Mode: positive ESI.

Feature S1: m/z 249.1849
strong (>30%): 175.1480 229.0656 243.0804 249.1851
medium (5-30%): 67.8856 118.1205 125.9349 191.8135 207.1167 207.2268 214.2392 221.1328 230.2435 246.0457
Ion formula C16H25O2+; adduct and structure open. This scan alone may not settle the call. Eluted at 8.5 min.

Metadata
Source given for the study: environmental samples
Mass spectrometer: LTQ Orbitrap Elite
Sample metadata: setting: river water (Tijuana River); site: Tijuana River; latitude and longitude as deposited: 32.55 N, 117.08 W; extract: PPL solid-phase extraction; method: LC-MS/MS positive mode, LTQ Orbitrap Elite; material: seawater or river water
Data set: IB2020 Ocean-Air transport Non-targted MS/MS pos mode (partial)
